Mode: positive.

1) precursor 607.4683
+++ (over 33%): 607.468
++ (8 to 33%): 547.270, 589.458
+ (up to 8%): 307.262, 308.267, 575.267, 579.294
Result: Tentative composition C40H63O4+. A better scan would help confirm this. RT 462 s.

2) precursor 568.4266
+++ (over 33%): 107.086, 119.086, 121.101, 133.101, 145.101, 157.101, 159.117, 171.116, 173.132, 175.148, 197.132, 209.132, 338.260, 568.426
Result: By mass alone: 173.132 C13H17+, 171.116 C13H15+, 159.117 C12H15+, 157.101 C12H13+, 145.101 C11H13+, 133.101 C10H13+, 121.101 C9H13+, 119.086 C9H11+, 107.086 C8H11+. Candidate ion formulas, none certain: C38H54N3O+ 0.14. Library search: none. RT 454 s.

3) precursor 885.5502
+++ (over 33%): 547.233 [C33H31N4O4+], 607.254 [C35H35N4O6+], 885.549 [precursor]
++ (8 to 33%): 579.259 [C34H35N4O5+], 606.246 [C35H34N4O6+•], 857.556 [C54H73N4O5+ (loss of CO)]
+ (up to 8%): 519.243, 546.225, 575.229, 825.530
Result: [M+H]+ of C55H72N4O6; a weak lead is Pheophytin-b, C=Cc1c(C)c2cc3nc(c4c5[nH]c(cc6nc(cc1[nH]2)C(C=O)=C6CC)c(C)c5C(=O)C4C(=O)OC)C(CCC(=O)OCC=C(C)CCCC(C)CCCC(C)CCCC(C)C)C3C or something close to it. Likely class: Tetrapyrroles and derivatives. (p = 0.67). RT 466 s.
Candidates for C55H72N4O6 [M+H]+, with the chance of each: Pheophytin-b, C=Cc1c(C)c2cc3nc(c4c5[nH]c(cc6nc(cc1[nH]2)C(C=O)=C6CC)c(C)c5C(=O)C4C(=O)OC)C(CCC(=O)OCC=C(C)CCCC(C)CCCC(C)CCCC(C)C)C3C 67%; other 33%

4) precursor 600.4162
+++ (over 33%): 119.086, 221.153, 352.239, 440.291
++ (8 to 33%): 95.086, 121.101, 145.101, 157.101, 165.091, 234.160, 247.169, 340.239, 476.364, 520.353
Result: By mass alone: 157.101 C12H13+, 145.101 C11H13+, 121.101 C9H13+, 119.086 C9H11+, 95.086 C7H11+. Candidate ion formulas, none certain: C36H59NO4P+ 0.11. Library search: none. RT 458 s.

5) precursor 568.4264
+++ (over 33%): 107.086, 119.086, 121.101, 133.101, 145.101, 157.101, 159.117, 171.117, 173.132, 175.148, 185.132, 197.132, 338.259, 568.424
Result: By mass alone: 173.132 C13H17+, 171.117 C13H15+, 159.117 C12H15+, 157.101 C12H13+, 145.101 C11H13+, 133.101 C10H13+, 121.101 C9H13+, 119.086 C9H11+, 107.086 C8H11+. Candidate ion formulas, none certain: C38H54N3O+ 0.16. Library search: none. RT 451 s.

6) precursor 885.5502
+++ (over 33%): 547.233 [C33H31N4O4+], 607.254 [C35H35N4O6+], 885.549 [precursor]
++ (8 to 33%): 606.245 [C35H34N4O6+•], 857.556 [C54H73N4O5+ (loss of CO)]
+ (up to 8%): 519.242, 534.223, 546.223, 575.227, 579.258 [C34H35N4O5+], 767.291, 807.319, 825.528
Result: [M+H]+ of C55H72N4O6; a weak lead is Pheophytin-b, C=Cc1c(C)c2cc3nc(c4c5[nH]c(cc6nc(cc1[nH]2)C(C=O)=C6CC)c(C)c5C(=O)C4C(=O)OC)C(CCC(=O)OCC=C(C)CCCC(C)CCCC(C)CCCC(C)C)C3C or something close to it. (p = 0.67). RT 461 s.
Candidates for C55H72N4O6 [M+H]+, with the chance of each: Pheophytin-b, C=Cc1c(C)c2cc3nc(c4c5[nH]c(cc6nc(cc1[nH]2)C(C=O)=C6CC)c(C)c5C(=O)C4C(=O)OC)C(CCC(=O)OCC=C(C)CCCC(C)CCCC(C)CCCC(C)C)C3C 67%; other 33%

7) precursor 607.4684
+++ (over 33%): 607.468 [precursor]
++ (8 to 33%): 589.458 [C40H61O3+ (loss of H2O)]
+ (up to 8%): 547.274, 579.263
Result: Tentative composition C40H63O4+. A better scan would help confirm this. (p = 0.64). RT 469 s.

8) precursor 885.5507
+++ (over 33%): 547.233 [C33H31N4O4+], 607.254 [C35H35N4O6+], 885.550 [precursor]
++ (8 to 33%): 579.260 [C34H35N4O5+], 606.246 [C35H34N4O6+•], 857.555 [C54H73N4O5+ (loss of CO)]
+ (up to 8%): 546.222, 575.228, 593.274, 825.520
Result: [M+H]+ of C55H72N4O6; a weak lead is Pheophytin-b, C=Cc1c(C)c2cc3nc(c4c5[nH]c(cc6nc(cc1[nH]2)C(C=O)=C6CC)c(C)c5C(=O)C4C(=O)OC)C(CCC(=O)OCC=C(C)CCCC(C)CCCC(C)CCCC(C)C)C3C or something close to it. Likely class: Tetrapyrroles and derivatives. (p = 0.67). RT 465 s.
Candidates for C55H72N4O6 [M+H]+, with the chance of each: Pheophytin-b, C=Cc1c(C)c2cc3nc(c4c5[nH]c(cc6nc(cc1[nH]2)C(C=O)=C6CC)c(C)c5C(=O)C4C(=O)OC)C(CCC(=O)OCC=C(C)CCCC(C)CCCC(C)CCCC(C)C)C3C 67%; other 33%

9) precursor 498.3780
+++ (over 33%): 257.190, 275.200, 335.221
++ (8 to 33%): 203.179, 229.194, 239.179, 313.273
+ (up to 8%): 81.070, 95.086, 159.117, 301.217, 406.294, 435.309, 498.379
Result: Tentative composition C28H52NO6+. This ion alone may not settle the call. Much of the strong signal is not assigned to this ion. RT 449 s.

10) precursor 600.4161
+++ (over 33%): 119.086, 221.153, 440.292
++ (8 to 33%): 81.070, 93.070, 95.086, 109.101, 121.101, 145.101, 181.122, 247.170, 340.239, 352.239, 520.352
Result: By mass alone: 145.101 C11H13+, 121.101 C9H13+, 119.086 C9H11+, 109.101 C8H13+, 95.086 C7H11+, 93.070 C7H9+, 81.070 C6H9+. Candidate ion formulas, none certain: C36H59NO4P+ 0.11. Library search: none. RT 461 s.

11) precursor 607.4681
+++ (over 33%): 607.469 [precursor]
++ (8 to 33%): 547.274, 589.458 [C38H62NaO3+ (loss of H2O)]
+ (up to 8%): 69.070, 81.070 [C6H9+], 95.086 [C7H11+], 109.101 [C8H13+], 121.101, 177.088 [C9H14NaO2+], 223.129 [C11H20NaO3+], 277.216 [C18H29O2+], 307.262 [C20H35O2+], 308.266
Result: Tentative composition C38H64NaO4+. This ion alone may not settle the call. (p = 0.66). RT 466 s.

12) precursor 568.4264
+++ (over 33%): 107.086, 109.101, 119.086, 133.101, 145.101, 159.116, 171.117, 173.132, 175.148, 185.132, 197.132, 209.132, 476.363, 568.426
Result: By mass alone: 173.132 C13H17+, 171.117 C13H15+, 159.116 C12H15+, 145.101 C11H13+, 133.101 C10H13+, 119.086 C9H11+, 109.101 C8H13+, 107.086 C8H11+. Candidate ion formulas, none certain: C38H54N3O+ 0.15. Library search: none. RT 460 s.

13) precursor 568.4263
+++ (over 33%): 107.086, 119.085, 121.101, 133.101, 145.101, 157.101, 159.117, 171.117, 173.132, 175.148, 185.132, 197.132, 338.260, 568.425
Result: By mass alone: 173.132 C13H17+, 171.117 C13H15+, 159.117 C12H15+, 157.101 C12H13+, 145.101 C11H13+, 133.101 C10H13+, 121.101 C9H13+, 119.085 C9H11+, 107.086 C8H11+. Candidate ion formulas, none certain: C38H54N3O+ 0.15. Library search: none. RT 453 s.

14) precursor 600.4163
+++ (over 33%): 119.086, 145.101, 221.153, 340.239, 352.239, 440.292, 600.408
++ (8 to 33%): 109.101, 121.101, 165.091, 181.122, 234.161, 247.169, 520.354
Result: By mass alone: 145.101 C11H13+, 121.101 C9H13+, 119.086 C9H11+, 109.101 C8H13+. Candidate ion formulas, none certain: C36H59NO4P+ 0.11. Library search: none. RT 460 s.

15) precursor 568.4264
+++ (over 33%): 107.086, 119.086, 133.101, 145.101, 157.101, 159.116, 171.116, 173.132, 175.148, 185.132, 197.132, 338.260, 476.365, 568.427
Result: By mass alone: 173.132 C13H17+, 171.116 C13H15+, 159.116 C12H15+, 157.101 C12H13+, 145.101 C11H13+, 133.101 C10H13+, 119.086 C9H11+, 107.086 C8H11+. Candidate ion formulas, none certain: C38H54N3O+ 0.14. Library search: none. RT 456 s.

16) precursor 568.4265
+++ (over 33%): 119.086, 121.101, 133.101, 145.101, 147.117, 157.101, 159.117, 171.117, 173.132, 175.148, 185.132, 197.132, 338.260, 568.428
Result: By mass alone: 173.132 C13H17+, 171.117 C13H15+, 159.117 C12H15+, 157.101 C12H13+, 147.117 C11H15+, 145.101 C11H13+, 133.101 C10H13+, 121.101 C9H13+, 119.086 C9H11+. Candidate ion formulas, none certain: C38H54N3O+ 0.16. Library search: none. RT 449 s.

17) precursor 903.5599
+++ (over 33%): 538.257 [C34H36NO5+], 565.243 [C33H33N4O5+], 607.252 [C35H35N4O6+], 625.264 [C35H37N4O7+], 903.557 [precursor]
++ (8 to 33%): 503.243, 521.254, 537.249 [C32H33N4O4+], 547.232 [C33H31N4O4+], 581.275 [C34H37N4O5+], 606.245 [C37H36NO7+], 624.254, 885.554 [C55H73N4O6+ (loss of H2O)]
+ (up to 8%): 597.270 [C34H37N4O6+]
Result: [M+H]+ of C55H74N4O7; a weak lead is C=Cc1c(C)c2cc3nc(c4c5nc(cc6[nH]c(cc1[nH]2)c(C)c6CC)C(C)=C5C(=O)OC4(O)C(=O)OC)C(CCC(=O)OCC=C(C)CCCC(C)CCCC(C)CCCC(C)C)C3C or something close to it. Likely class: Tetrapyrroles and derivatives. (p = 0.62). RT 467 s.
Candidates for C55H74N4O7 [M+H]+, with the chance of each: C=Cc1c(C)c2cc3nc(c4c5nc(cc6[nH]c(cc1[nH]2)c(C)c6CC)C(C)=C5C(=O)OC4(O)C(=O)OC)C(CCC(=O)OCC=C(C)CCCC(C)CCCC(C)CCCC(C)C)C3C 62%; other 38%

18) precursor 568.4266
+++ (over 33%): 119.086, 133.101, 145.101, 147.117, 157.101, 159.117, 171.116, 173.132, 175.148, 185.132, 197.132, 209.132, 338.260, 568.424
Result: By mass alone: 173.132 C13H17+, 171.116 C13H15+, 159.117 C12H15+, 157.101 C12H13+, 147.117 C11H15+, 145.101 C11H13+, 133.101 C10H13+, 119.086 C9H11+. Candidate ion formulas, none certain: C38H54N3O+ 0.15. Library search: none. RT 455 s.

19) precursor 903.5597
+++ (over 33%): 538.256, 565.243 [C33H33N4O5+], 607.252 [C35H35N4O6+], 625.263 [C35H37N4O7+], 903.555 [precursor]
++ (8 to 33%): 503.242, 521.254, 537.249 [C32H33N4O4+], 547.231, 581.274 [C34H37N4O5+], 606.245 [C37H36NO7+], 624.254, 885.552 [C55H73N4O6+ (loss of H2O)]
+ (up to 8%): 546.221 [C30H32N3O7+]
Result: [M+H]+ of C55H74N4O7; a weak lead is C=Cc1c(C)c2cc3nc(c4c5nc(cc6[nH]c(cc1[nH]2)c(C)c6CC)C(C)=C5C(=O)OC4(O)C(=O)OC)C(CCC(=O)OCC=C(C)CCCC(C)CCCC(C)CCCC(C)C)C3C or something close to it. (p = 0.62). RT 466 s.
Candidates for C55H74N4O7 [M+H]+, with the chance of each: C=Cc1c(C)c2cc3nc(c4c5nc(cc6[nH]c(cc1[nH]2)c(C)c6CC)C(C)=C5C(=O)OC4(O)C(=O)OC)C(CCC(=O)OCC=C(C)CCCC(C)CCCC(C)CCCC(C)C)C3C 62%; other 38%

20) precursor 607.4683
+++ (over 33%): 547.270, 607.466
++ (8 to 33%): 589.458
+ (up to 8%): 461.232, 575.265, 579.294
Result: Tentative composition C40H63O4+. A better scan would help confirm this. RT 458 s.

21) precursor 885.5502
+++ (over 33%): 547.233 [C33H31N4O4+], 607.254 [C35H35N4O6+], 885.549 [precursor]
++ (8 to 33%): 579.259 [C34H35N4O5+], 606.246 [C35H34N4O6+•], 857.556 [C54H73N4O5+ (loss of CO)]
+ (up to 8%): 519.240, 546.224, 575.226, 593.274, 825.529
Result: [M+H]+ of C55H72N4O6; a weak lead is Pheophytin-b, C=Cc1c(C)c2cc3nc(c4c5[nH]c(cc6nc(cc1[nH]2)C(C=O)=C6CC)c(C)c5C(=O)C4C(=O)OC)C(CCC(=O)OCC=C(C)CCCC(C)CCCC(C)CCCC(C)C)C3C or something close to it. Likely class: Tetrapyrroles and derivatives. (p = 0.67). RT 467 s.
Candidates for C55H72N4O6 [M+H]+, with the chance of each: Pheophytin-b, C=Cc1c(C)c2cc3nc(c4c5[nH]c(cc6nc(cc1[nH]2)C(C=O)=C6CC)c(C)c5C(=O)C4C(=O)OC)C(CCC(=O)OCC=C(C)CCCC(C)CCCC(C)CCCC(C)C)C3C 67%; other 33%

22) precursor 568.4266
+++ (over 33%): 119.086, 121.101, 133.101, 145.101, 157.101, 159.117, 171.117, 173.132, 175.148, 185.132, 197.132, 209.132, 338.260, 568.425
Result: By mass alone: 173.132 C13H17+, 171.117 C13H15+, 159.117 C12H15+, 157.101 C12H13+, 145.101 C11H13+, 133.101 C10H13+, 121.101 C9H13+, 119.086 C9H11+. Candidate ion formulas, none certain: C38H54N3O+ 0.14. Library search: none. RT 450 s.

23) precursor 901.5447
+++ (over 33%): 605.238 [C35H33N4O6+], 623.248 [C35H35N4O7+], 901.539 [precursor]
++ (8 to 33%): 545.218 [C33H29N4O4+], 563.228 [C33H31N4O5+], 573.212 [C34H29N4O5+], 622.240 [C35H34N4O7+•], 873.550 [C54H73N4O6+ (loss of CO)]
+ (up to 8%): 529.222, 562.218, 591.226, 595.255 [C34H35N4O6+], 621.236, 883.524
Result: Tentative composition C55H73N4O7+. (p = 0.64). RT 466 s.
Candidates for C55H72N4O7 [M+H]+, with the chance of each: C=Cc1c(C)c2cc3nc(c4c5[nH]c(cc6nc(cc1[nH]2)C(C=O)=C6CC)c(C)c5C(=O)C4(O)C(=O)OC)C(CCC(=O)OCC=C(C)CCCC(C)CCCC(C)CCCC(C)C)C3C 43%; other 57%

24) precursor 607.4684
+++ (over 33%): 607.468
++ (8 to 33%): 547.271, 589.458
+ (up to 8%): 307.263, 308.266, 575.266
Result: Tentative composition C40H63O4+. A better scan would help confirm this. RT 463 s.

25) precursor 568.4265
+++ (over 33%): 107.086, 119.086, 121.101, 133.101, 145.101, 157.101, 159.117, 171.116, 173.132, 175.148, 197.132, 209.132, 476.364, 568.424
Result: By mass alone: 173.132 C13H17+, 171.116 C13H15+, 159.117 C12H15+, 157.101 C12H13+, 145.101 C11H13+, 133.101 C10H13+, 121.101 C9H13+, 119.086 C9H11+, 107.086 C8H11+. Candidate ion formulas, none certain: C38H54N3O+ 0.16. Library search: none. RT 462 s.

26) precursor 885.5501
+++ (over 33%): 547.233 [C33H31N4O4+], 607.254 [C35H35N4O6+], 885.549 [precursor]
++ (8 to 33%): 606.246 [C35H34N4O6+•], 857.554 [C54H73N4O5+ (loss of CO)]
+ (up to 8%): 519.238, 546.222, 575.228, 579.259 [C34H35N4O5+], 649.215, 747.764, 767.284, 825.529
Result: [M+H]+ of C55H72N4O6; a weak lead is Pheophytin-b, C=Cc1c(C)c2cc3nc(c4c5[nH]c(cc6nc(cc1[nH]2)C(C=O)=C6CC)c(C)c5C(=O)C4C(=O)OC)C(CCC(=O)OCC=C(C)CCCC(C)CCCC(C)CCCC(C)C)C3C or something close to it. Likely class: Tetrapyrroles and derivatives. (p = 0.67). RT 462 s.
Candidates for C55H72N4O6 [M+H]+, with the chance of each: Pheophytin-b, C=Cc1c(C)c2cc3nc(c4c5[nH]c(cc6nc(cc1[nH]2)C(C=O)=C6CC)c(C)c5C(=O)C4C(=O)OC)C(CCC(=O)OCC=C(C)CCCC(C)CCCC(C)CCCC(C)C)C3C 67%; other 33%

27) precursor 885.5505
+++ (over 33%): 547.233 [C33H31N4O4+], 607.254 [C35H35N4O6+], 885.550 [precursor]
++ (8 to 33%): 579.259 [C34H35N4O5+], 606.245 [C35H34N4O6+•], 857.555 [C54H73N4O5+ (loss of CO)]
+ (up to 8%): 546.225, 575.227, 825.529
Result: [M+H]+ of C55H72N4O6; a weak lead is Pheophytin-b, C=Cc1c(C)c2cc3nc(c4c5[nH]c(cc6nc(cc1[nH]2)C(C=O)=C6CC)c(C)c5C(=O)C4C(=O)OC)C(CCC(=O)OCC=C(C)CCCC(C)CCCC(C)CCCC(C)C)C3C or something close to it. Likely class: Tetrapyrroles and derivatives. (p = 0.67). RT 468 s.
Candidates for C55H72N4O6 [M+H]+, with the chance of each: Pheophytin-b, C=Cc1c(C)c2cc3nc(c4c5[nH]c(cc6nc(cc1[nH]2)C(C=O)=C6CC)c(C)c5C(=O)C4C(=O)OC)C(CCC(=O)OCC=C(C)CCCC(C)CCCC(C)CCCC(C)C)C3C 67%; other 33%

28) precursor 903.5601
+++ (over 33%): 537.248 [C32H33N4O4+], 538.256, 565.243 [C33H33N4O5+], 607.252 [C35H35N4O6+], 625.264 [C35H37N4O7+], 903.553 [precursor]
++ (8 to 33%): 503.245, 547.233 [C33H31N4O4+], 581.273 [C34H37N4O5+], 606.244 [C35H34N4O6+•], 624.254 [C35H36N4O7+•], 885.542
+ (up to 8%): 521.253, 546.222 [C30H32N3O7+]
Result: [M+H]+ of C55H74N4O7; a weak lead is C=Cc1c(C)c2cc3nc(c4c5nc(cc6[nH]c(cc1[nH]2)c(C)c6CC)C(C)=C5C(=O)OC4(O)C(=O)OC)C(CCC(=O)OCC=C(C)CCCC(C)CCCC(C)CCCC(C)C)C3C or something close to it. Likely class: Tetrapyrroles and derivatives. (p = 0.62). RT 462 s.
Candidates for C55H74N4O7 [M+H]+, with the chance of each: C=Cc1c(C)c2cc3nc(c4c5nc(cc6[nH]c(cc1[nH]2)c(C)c6CC)C(C)=C5C(=O)OC4(O)C(=O)OC)C(CCC(=O)OCC=C(C)CCCC(C)CCCC(C)CCCC(C)C)C3C 62%; other 38%

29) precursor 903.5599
+++ (over 33%): 537.249 [C32H33N4O4+], 538.257 [C34H36NO5+], 565.243 [C33H33N4O5+], 607.253 [C35H35N4O6+], 625.264 [C35H37N4O7+], 903.555 [precursor]
++ (8 to 33%): 503.242, 521.255, 547.232 [C33H31N4O4+], 581.276 [C34H37N4O5+], 606.243 [C35H34N4O6+•], 624.254 [C35H36N4O7+•], 885.547 [C55H73N4O6+ (loss of H2O)]
+ (up to 8%): 593.234
Result: [M+H]+ of C55H74N4O7; a weak lead is C=Cc1c(C)c2cc3nc(c4c5nc(cc6[nH]c(cc1[nH]2)c(C)c6CC)C(C)=C5C(=O)OC4(O)C(=O)OC)C(CCC(=O)OCC=C(C)CCCC(C)CCCC(C)CCCC(C)C)C3C or something close to it. Likely class: Tetrapyrroles and derivatives. (p = 0.62). RT 469 s.
Candidates for C55H74N4O7 [M+H]+, with the chance of each: C=Cc1c(C)c2cc3nc(c4c5nc(cc6[nH]c(cc1[nH]2)c(C)c6CC)C(C)=C5C(=O)OC4(O)C(=O)OC)C(CCC(=O)OCC=C(C)CCCC(C)CCCC(C)CCCC(C)C)C3C 62%; other 38%

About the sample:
Species: Thymus praecox
Mass spectrometer: Orbitrap Fusion
Study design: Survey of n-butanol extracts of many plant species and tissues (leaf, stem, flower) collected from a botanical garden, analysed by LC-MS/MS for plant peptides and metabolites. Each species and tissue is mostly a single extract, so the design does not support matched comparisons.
Material: stem
Setting: botanical garden, adult live plants
Data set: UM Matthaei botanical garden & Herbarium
